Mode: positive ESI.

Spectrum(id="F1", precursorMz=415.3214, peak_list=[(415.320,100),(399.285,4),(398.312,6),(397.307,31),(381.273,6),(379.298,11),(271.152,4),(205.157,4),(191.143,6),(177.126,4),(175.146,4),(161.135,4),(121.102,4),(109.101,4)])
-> Ion formula C27H43O3+; adduct and structure open. A better scan would help confirm this. Observed at 8.0 min.

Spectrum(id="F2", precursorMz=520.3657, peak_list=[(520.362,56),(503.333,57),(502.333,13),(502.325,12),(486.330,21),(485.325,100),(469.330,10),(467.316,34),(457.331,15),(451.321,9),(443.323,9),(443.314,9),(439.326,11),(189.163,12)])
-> Likely formula C30H46O6 ([M+NH4]+, ion C30H50NO6+). Observed at 8.0 min.
Structure candidates for C30H46O6 [M+NH4]+, most likely first: ilexgeninA, CC1CCC2(C(=O)O)CCC3(C)C(=CCC4C5(C)CCC(O)C(C)(C(=O)O)C5CCC43C)C2C1(C)O, p=0.08 | Medicagenic acid, CC1(C)CCC2(C(=O)O)CCC3(C)C(=CCC4C5(C)CC(O)C(O)C(C)(C(=O)O)C5CCC43C)C2C1, p=0.05 | 1-Hydroxy-2-oxopomolic acid, CC1CCC2(C(=O)O)CCC3(C)C(=CCC4C5(C)C(O)C(=O)C(O)C(C)(C)C5CCC43C)C2C1(C)O, p=0.03 | something else, p=0.84
Peak assignments: 443.314 C28H43O4+ | 457.331 C29H45O4+ | 467.316 C30H43O4+ | 485.325 C30H45O5+ | 520.362 precursor

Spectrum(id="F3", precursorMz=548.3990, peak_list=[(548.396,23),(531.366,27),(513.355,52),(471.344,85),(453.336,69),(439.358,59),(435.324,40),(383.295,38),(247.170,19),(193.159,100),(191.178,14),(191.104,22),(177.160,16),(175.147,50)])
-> Best ion formula, uncertain: C32H54NO6+. Observed at 8.1 min.
Peak assignments: 193.159 C13H21O+ | 247.170 C16H23O2+ | 383.295 C26H39O2+ | 435.324 C30H43O2+ | 439.358 C30H47O2+ | 453.336 C30H45O3+ | 513.355 C32H49O5+ | 531.366 C32H51O6+ | 548.396 precursor

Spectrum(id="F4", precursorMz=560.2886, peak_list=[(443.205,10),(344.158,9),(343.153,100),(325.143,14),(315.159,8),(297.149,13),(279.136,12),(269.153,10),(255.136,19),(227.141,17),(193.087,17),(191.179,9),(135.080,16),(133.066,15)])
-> Likely formula C30H38O9 ([M+NH4]+, ion C30H42NO9+). Observed at 8.1 min.
Peak assignments: 135.080 C9H11O+ | 193.087 C11H13O3+ | 269.153 C18H21O2+ | 297.149 C19H21O3+ | 315.159 C19H23O4+ | 325.143 C20H21O4+ | 343.153 C20H23O5+ | 443.205 C25H31O7+

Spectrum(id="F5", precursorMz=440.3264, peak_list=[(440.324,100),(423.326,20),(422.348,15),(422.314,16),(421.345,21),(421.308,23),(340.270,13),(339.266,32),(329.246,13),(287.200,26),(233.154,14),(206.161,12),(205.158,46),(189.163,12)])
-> Best ion formula, uncertain: C29H43O3+. What was isolated is the M+1 isotope of that ion. Observed at 8.1 min.

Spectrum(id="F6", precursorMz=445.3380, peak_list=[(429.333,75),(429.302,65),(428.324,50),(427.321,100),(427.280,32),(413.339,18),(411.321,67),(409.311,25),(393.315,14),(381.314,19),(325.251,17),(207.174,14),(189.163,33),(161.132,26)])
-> Unknown. Observed at 8.3 min.

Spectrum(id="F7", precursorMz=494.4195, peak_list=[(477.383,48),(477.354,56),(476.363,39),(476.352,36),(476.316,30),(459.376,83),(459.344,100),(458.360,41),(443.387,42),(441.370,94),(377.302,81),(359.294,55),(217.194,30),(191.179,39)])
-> Unknown. Observed at 8.2 min.

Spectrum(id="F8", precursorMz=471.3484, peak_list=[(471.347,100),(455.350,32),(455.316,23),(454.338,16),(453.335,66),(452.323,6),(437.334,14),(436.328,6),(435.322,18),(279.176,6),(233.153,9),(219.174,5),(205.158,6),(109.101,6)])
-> Likely formula C30H46O4 ([M+H]+, ion C30H47O4+). Observed at 8.0 min.
Peak assignments: 109.101 C8H13+ | 205.158 C14H21O+ | 219.174 C15H23O+ | 233.153 C15H21O2+ | 453.335 C30H45O3+ | 455.316 C29H43O4+ | 471.347 precursor

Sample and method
Source given for the study: eudicotyledons
Instrument: Maxis II q-TOF
Preparation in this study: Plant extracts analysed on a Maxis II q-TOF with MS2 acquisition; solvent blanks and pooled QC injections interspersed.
Project: Various plant parts
Repository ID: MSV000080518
